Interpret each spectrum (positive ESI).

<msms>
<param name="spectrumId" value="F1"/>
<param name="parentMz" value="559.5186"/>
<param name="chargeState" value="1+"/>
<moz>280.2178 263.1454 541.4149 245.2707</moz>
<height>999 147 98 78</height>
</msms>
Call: A weak lead: FA 18:2 amide, C18H33NO, [2M+H]+. This ion alone may not settle the call. (p = 0.52). Eluted at 500 s.
Peak assignments: 280.2178 C21H28+•

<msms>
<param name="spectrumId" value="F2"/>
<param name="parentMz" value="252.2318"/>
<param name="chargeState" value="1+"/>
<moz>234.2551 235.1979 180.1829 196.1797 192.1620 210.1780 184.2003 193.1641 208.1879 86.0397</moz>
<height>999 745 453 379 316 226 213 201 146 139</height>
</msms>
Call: Best ion formula, uncertain: C16H30NO+. A better scan would help confirm this. Eluted at 508 s.

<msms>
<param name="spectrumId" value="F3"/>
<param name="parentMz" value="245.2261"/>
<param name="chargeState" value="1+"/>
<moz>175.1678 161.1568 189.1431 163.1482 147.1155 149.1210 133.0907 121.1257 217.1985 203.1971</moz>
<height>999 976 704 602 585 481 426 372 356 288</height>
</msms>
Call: The ion is C18H29+. May be an in-source fragment. Some main peaks are unassigned, so the spectrum may be mixed. Eluted at 511 s.

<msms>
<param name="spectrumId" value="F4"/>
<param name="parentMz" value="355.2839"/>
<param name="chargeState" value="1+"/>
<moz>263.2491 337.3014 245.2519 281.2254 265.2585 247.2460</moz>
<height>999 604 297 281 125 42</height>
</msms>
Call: The ion is C21H39O4+. A better scan would help confirm this. Some main peaks are unassigned, so the spectrum may be mixed. Eluted at 513 s.

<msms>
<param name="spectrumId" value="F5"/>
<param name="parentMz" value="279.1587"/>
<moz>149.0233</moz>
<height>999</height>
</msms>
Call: Likely formula C16H22O4 ([M+H]+, ion C16H23O4+). Likely class: Benzene and substituted derivatives. (p = 0.99). Eluted at 530 s.
Peak assignments: 149.0233 C8H5O3+
Candidates for C16H22O4 [M+H]+, with the chance of each: Dibutyl phthalate, CCCCOC(=O)c1ccccc1C(=O)OCCCC, p=0.30 | Diisobutyl phthalate, CC(C)COC(=O)c1ccccc1C(=O)OCC(C)C, p=0.07 | MEHP, CCCCC(CC)COC(=O)c1ccccc1C(=O)O, p=0.05 | none of these, p=0.58

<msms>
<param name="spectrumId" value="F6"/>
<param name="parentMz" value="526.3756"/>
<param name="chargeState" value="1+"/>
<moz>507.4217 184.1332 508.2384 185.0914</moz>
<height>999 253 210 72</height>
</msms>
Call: Best ion formula, uncertain: C26H55NO7P+. The selected precursor is its M+2 isotope peak. Eluted at 539 s.

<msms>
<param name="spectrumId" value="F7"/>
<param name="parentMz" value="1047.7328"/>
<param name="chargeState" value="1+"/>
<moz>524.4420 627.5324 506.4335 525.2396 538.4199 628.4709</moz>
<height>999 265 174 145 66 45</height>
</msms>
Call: The ion is C52H109N2O14P2+. A better scan would help confirm this. Some main peaks are unassigned, so the spectrum may be mixed. Eluted at 540 s.

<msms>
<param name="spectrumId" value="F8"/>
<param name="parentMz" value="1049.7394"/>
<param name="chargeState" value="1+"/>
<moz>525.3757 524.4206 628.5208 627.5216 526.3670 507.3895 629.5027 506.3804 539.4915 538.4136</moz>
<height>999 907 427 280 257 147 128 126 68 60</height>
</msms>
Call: The ion is C52H109N2O14P2+. The selected precursor is its M+2 isotope peak. Eluted at 544 s.

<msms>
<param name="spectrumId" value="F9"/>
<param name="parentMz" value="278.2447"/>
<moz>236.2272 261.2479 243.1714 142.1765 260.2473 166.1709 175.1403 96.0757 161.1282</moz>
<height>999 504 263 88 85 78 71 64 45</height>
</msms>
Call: Best ion formula, uncertain: C16H33NNaO+. This ion alone may not settle the call. Some main peaks are unassigned, so the spectrum may be mixed. Eluted at 552 s.

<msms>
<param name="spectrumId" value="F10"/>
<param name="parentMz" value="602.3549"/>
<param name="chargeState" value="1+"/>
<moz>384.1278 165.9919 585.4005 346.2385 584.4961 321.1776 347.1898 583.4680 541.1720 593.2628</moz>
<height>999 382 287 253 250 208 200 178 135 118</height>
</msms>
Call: The ion is C34H49N3NaO5+. A better scan would help confirm this. Eluted at 554 s.

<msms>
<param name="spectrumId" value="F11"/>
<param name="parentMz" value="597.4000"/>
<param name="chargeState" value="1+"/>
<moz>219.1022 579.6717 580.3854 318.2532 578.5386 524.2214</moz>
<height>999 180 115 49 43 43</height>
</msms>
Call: [M+NH4]+ of C34H49N3O5, probably Cn1c(=O)n(Cc2cc(C(C)(C)C)c(O)c(C(C)(C)C)c2)c(=O)n(Cc2cc(C(C)(C)C)c(O)c(C(C)(C)C)c2)c1=O. Likely class: Benzene and substituted derivatives. This ion alone may not settle the call. (p = 0.72). Eluted at 557 s.
Peak assignments: 318.2532 C19H32N3O+ | 219.1022 C13H15O3+

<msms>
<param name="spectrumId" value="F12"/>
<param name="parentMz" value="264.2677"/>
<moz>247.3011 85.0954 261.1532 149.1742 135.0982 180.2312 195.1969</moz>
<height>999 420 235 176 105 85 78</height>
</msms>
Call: Best ion formula, uncertain: C18H34N+. A better scan would help confirm this. Some main peaks are unassigned, so the spectrum may be mixed. Eluted at 571 s.

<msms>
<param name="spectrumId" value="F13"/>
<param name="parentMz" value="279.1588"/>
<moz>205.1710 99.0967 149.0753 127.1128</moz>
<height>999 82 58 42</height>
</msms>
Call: The ion is C16H23O4+. A better scan would help confirm this. Some main peaks are unassigned, so the spectrum may be mixed. Eluted at 571 s.

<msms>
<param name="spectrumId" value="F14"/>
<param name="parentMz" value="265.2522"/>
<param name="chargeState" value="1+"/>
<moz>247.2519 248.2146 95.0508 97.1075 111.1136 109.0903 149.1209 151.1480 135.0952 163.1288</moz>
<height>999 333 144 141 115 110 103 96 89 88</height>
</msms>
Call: Best ion formula, uncertain: C18H33O+. A better scan would help confirm this. Eluted at 576 s.

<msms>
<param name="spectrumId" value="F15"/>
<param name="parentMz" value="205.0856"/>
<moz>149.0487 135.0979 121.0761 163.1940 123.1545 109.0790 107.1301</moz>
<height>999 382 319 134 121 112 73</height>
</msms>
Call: The ion is C12H13O3+. A better scan would help confirm this. Some main peaks are unassigned, so the spectrum may be mixed. Eluted at 576 s.

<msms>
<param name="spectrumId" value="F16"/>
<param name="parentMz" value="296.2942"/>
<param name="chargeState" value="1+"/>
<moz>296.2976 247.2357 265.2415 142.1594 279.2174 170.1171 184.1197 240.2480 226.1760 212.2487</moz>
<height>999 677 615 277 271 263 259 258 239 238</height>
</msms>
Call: Low-mass fragments fit 142.1594 C9H20N+. Eluted at 592 s.

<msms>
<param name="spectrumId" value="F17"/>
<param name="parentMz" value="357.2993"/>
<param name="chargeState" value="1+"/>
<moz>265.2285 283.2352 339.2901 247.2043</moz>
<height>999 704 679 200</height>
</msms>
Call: Best ion formula, uncertain: C21H41O4+. Some main peaks are unassigned, so the spectrum may be mixed. Eluted at 593 s.

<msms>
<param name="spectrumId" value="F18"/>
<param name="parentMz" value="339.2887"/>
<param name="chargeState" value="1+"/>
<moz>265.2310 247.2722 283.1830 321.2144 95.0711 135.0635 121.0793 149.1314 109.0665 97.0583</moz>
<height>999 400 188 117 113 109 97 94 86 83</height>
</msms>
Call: The ion is C21H39O3+. A better scan would help confirm this. Some main peaks are unassigned, so the spectrum may be mixed. Eluted at 593 s.

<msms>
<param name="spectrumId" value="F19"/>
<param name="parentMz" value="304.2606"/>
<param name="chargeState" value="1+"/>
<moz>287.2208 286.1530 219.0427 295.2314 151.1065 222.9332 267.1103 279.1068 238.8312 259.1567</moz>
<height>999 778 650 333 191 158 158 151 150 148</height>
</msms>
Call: The ion is C18H35NNaO+. This ion alone may not settle the call. Eluted at 600 s.

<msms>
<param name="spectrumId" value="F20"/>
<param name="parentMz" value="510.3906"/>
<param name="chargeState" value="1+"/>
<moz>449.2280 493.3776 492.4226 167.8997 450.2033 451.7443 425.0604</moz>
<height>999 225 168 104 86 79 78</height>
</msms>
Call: Best ion formula, uncertain: C26H57NO6P+. Some main peaks are unassigned, so the spectrum may be mixed. Eluted at 603 s.

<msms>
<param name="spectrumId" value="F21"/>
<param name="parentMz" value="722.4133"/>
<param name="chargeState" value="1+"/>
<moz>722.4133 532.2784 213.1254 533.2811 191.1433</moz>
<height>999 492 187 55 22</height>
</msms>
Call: Tentatively Antioxidant TH-1790, Cc1cc(C(C)(C)C)c(O)c(C)c1Cn1c(=O)n(Cc2c(C)cc(C(C)(C)C)c(O)c2C)c(=O)n(Cc2c(C)cc(C(C)(C)C)c(O)c2C)c1=O (C42H57N3O6, [M+Na]+). Likely class: Benzene and substituted derivatives. (p = 0.57). Eluted at 636 s.
Peak assignments: 722.4133 C42H57N3NaO6+ precursor | 213.1254 C13H18NaO+ | 191.1433 C13H19O+
Candidates for C42H57N3O6 [M+Na]+, with the chance of each: Antioxidant TH-1790, Cc1cc(C(C)(C)C)c(O)c(C)c1Cn1c(=O)n(Cc2c(C)cc(C(C)(C)C)c(O)c2C)c(=O)n(Cc2c(C)cc(C(C)(C)C)c(O)c2C)c1=O, p=0.57 | CCc1cc(Cn2c(=O)n(Cc3cc(CC)c(O)c(C(C)(C)C)c3)c(=O)n(Cc3cc(CC)c(O)c(C(C)(C)C)c3)c2=O)cc(C(C)(C)C)c1O, p=0.04 | CC(C)c1cc(Cn2c(=O)n(Cc3cc(C(C)C)c(O)c(C(C)C)c3)c(=O)n(Cc3cc(C(C)C)c(O)c(C(C)C)c3)c2=O)cc(C(C)C)c1O, p=0.04 | none of these, p=0.35

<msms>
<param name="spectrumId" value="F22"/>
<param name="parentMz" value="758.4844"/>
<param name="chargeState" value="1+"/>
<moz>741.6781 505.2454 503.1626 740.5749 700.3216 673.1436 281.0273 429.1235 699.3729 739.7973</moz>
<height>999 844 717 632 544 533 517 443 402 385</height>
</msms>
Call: Best ion formula, uncertain: C44H64N5O6+. This ion alone may not settle the call. Some main peaks are unassigned, so the spectrum may be mixed. Eluted at 638 s.

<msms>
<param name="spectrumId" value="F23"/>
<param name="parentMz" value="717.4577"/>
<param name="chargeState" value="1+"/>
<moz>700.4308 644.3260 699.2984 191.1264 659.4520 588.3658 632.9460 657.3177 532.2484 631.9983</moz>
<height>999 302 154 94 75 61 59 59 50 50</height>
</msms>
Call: [M+NH4]+ of C42H57N3O6, probably Antioxidant TH-1790, Cc1cc(C(C)(C)C)c(O)c(C)c1Cn1c(=O)n(Cc2c(C)cc(C(C)(C)C)c(O)c2C)c(=O)n(Cc2c(C)cc(C(C)(C)C)c(O)c2C)c1=O. A better scan would help confirm this. (p = 0.76). Eluted at 646 s.
Peak assignments: 700.4308 C42H58N3O6+ | 659.4520 C40H59N4O4+
Candidates for C42H57N3O6 [M+NH4]+, with the chance of each: Antioxidant TH-1790, Cc1cc(C(C)(C)C)c(O)c(C)c1Cn1c(=O)n(Cc2c(C)cc(C(C)(C)C)c(O)c2C)c(=O)n(Cc2c(C)cc(C(C)(C)C)c(O)c2C)c1=O, p=0.76 | none of these, p=0.24

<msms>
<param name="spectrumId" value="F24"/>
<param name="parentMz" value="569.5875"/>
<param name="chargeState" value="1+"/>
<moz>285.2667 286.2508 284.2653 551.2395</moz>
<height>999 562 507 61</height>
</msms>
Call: Best ion formula, uncertain: C36H75N2O2+. The selected precursor is its M+2 isotope peak. Eluted at 673 s.

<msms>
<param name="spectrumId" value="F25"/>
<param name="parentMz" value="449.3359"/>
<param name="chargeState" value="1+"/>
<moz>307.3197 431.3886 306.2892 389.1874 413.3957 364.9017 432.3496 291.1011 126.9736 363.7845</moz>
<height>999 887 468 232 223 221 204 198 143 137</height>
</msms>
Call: Best ion formula, uncertain: C26H45N2O4+. A better scan would help confirm this. Eluted at 679 s.

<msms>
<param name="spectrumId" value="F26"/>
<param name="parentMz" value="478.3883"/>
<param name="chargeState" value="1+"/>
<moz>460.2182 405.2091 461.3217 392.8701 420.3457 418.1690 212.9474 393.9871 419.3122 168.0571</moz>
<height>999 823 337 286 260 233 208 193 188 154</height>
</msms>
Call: Best ion formula, uncertain: C29H52NO4+. A better scan would help confirm this. Some main peaks are unassigned, so the spectrum may be mixed. Eluted at 696 s.

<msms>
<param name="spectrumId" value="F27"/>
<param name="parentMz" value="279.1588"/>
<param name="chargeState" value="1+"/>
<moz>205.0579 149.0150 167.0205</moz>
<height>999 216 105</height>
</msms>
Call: Best ion formula, uncertain: C16H23O4+. A better scan would help confirm this. Some main peaks are unassigned, so the spectrum may be mixed. Eluted at 703 s.

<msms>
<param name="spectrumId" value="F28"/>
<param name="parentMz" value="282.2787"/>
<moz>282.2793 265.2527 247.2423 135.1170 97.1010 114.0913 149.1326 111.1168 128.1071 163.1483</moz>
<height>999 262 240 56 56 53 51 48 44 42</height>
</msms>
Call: A weak lead: FA 18:1 amide, C18H35NO, [M+H]+. (p = 0.61). Eluted at 704 s.
Peak assignments: 282.2793 C18H36NO+ precursor | 265.2527 C18H33O+ | 247.2423 C18H31+ | 149.1326 C11H17+ | 135.1170 C10H15+ | 128.1071 C7H14NO+ | 114.0913 C6H12NO+ | 111.1168 C8H15+ | 97.1010 C7H13+

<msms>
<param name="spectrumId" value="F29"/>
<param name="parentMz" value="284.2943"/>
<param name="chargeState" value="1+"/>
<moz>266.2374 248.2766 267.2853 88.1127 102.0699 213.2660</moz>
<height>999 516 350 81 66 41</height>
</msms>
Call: Best ion formula, uncertain: C18H38NO+. A better scan would help confirm this. Eluted at 716 s.

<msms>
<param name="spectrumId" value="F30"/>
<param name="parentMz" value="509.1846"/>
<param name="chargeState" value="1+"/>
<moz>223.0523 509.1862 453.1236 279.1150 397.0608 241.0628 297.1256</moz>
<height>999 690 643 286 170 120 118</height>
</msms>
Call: Likely metal adduct ion. (p = 0.66). Eluted at 723 s.

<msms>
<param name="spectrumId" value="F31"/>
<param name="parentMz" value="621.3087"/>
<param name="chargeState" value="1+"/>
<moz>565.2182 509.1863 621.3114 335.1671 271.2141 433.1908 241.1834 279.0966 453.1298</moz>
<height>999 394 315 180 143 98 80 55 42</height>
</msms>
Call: The ion is C33H51O7P2+. A better scan would help confirm this. Some main peaks are unassigned, so the spectrum may be mixed. Eluted at 730 s.

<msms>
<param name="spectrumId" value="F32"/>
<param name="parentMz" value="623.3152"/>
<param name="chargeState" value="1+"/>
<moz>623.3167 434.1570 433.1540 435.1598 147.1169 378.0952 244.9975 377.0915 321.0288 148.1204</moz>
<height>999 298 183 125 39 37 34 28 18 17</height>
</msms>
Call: Best ion formula, uncertain: C33H51O7P2+. The selected precursor is its M+2 isotope peak. Eluted at 731 s.

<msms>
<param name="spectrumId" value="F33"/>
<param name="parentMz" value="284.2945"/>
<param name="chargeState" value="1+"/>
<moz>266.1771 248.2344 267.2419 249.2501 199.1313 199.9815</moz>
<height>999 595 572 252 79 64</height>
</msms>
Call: Best ion formula, uncertain: C18H38NO+. Eluted at 745 s.

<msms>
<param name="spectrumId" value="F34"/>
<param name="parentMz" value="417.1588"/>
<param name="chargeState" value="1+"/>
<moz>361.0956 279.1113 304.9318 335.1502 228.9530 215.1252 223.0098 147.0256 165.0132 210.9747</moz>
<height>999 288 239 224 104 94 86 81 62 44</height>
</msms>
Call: Tentatively CC(C)(C)c1ccc(OP2OCC3(COP(O)OC3)CO2)c(C(C)(C)C)c1 (C19H30O6P2, [M+H]+). A better scan would help confirm this. (p = 0.53). Eluted at 753 s.
Peak assignments: 361.0956 C15H23O6P2+ | 279.1113 C8H25O6P2+
Candidates for C19H30O6P2 [M+H]+, with the chance of each: CC(C)(C)c1ccc(OP2OCC3(COP(O)OC3)CO2)c(C(C)(C)C)c1, p=0.53 | none of these, p=0.47

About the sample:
Organism: Homo sapiens
Preparation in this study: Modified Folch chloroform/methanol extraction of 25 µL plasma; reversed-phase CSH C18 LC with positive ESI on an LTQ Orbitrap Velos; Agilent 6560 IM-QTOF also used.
Run details: extract: modified Folch chloroform/methanol; material: plasma; method: LC-MS positive mode, Orbitrap Velos, CSH column
Project: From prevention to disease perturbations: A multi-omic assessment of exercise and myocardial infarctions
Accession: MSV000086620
